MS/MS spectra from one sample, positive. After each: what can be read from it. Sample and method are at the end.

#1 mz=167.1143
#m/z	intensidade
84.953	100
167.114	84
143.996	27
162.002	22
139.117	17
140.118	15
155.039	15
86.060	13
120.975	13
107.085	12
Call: No annotation. RT = 0.8 min

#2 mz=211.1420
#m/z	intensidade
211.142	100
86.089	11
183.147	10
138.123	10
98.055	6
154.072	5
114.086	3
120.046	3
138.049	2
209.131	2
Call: Mass differences fit CO to 183.147. RT = 0.8 min

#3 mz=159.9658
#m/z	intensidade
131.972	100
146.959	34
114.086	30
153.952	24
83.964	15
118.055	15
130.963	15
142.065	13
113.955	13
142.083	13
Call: Mass differences fit CO to 131.972. RT = 0.9 min

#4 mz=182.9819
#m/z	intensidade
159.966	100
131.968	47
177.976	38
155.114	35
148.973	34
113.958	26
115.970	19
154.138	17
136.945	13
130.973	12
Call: Likely inorganic or metal-containing ion. A better scan would help confirm this. RT = 1.1 min

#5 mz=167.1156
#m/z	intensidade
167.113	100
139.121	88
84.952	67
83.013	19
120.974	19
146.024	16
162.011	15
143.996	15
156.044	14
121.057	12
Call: Mass differences fit CO to 139.121. RT = 1.3 min

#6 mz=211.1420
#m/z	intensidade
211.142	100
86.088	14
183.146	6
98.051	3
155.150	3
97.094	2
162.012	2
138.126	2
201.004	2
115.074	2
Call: Mass differences fit CO to 183.146. RT = 1.4 min

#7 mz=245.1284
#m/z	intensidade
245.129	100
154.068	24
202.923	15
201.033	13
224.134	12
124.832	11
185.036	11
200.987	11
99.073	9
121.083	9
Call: Ion formula probably C14H17N2O2+. A better scan would help confirm this. RT = 1.4 min

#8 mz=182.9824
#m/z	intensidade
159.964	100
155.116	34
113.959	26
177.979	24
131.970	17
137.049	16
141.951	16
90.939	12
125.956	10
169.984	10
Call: Likely inorganic or metal-containing ion. A better scan would help confirm this. RT = 1.6 min

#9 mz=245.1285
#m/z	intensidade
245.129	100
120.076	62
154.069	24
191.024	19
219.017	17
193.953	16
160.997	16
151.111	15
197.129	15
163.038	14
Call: C14H17N2O2+; most likely C14H16N2O2 as [M+H]+. No structure assigned. Some main peaks are unassigned, so the spectrum may be mixed. RT = 1.9 min

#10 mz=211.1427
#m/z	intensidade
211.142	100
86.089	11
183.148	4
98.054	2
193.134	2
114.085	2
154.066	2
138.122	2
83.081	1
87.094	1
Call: The ion is C11H19N2O2+. A better scan would help confirm this. RT = 2.1 min

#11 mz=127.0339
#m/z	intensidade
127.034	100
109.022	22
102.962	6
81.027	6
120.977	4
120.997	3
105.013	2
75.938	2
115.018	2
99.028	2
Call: Mass differences fit H2O to 109.022, CH2O2 to 81.027. RT = 2.4 min

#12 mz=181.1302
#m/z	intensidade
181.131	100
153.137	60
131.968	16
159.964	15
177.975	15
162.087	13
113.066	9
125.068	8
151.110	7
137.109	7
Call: Mass differences fit C4H8 to 125.068. RT = 2.5 min

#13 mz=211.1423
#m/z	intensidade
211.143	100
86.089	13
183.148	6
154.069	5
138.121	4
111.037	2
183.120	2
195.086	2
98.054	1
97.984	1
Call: The ion is C11H19N2O2+. A better scan would help confirm this. RT = 2.6 min

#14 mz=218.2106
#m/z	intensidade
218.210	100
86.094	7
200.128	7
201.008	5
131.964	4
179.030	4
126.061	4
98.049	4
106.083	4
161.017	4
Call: Ion formula probably C12H28NO2+. A better scan would help confirm this. RT = 2.7 min

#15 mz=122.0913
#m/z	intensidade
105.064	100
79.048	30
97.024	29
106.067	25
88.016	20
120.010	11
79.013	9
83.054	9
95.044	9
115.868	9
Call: Ion formula probably C3H12N3O2+. A better scan would help confirm this. Some main peaks are unassigned, so the spectrum may be mixed. RT = 2.8 min

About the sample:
Mass spectrometer: maXis
Run type: blank
Method: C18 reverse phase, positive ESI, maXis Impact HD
Data set: HMP cultures full set
Tags: bacteria, cultures, gut
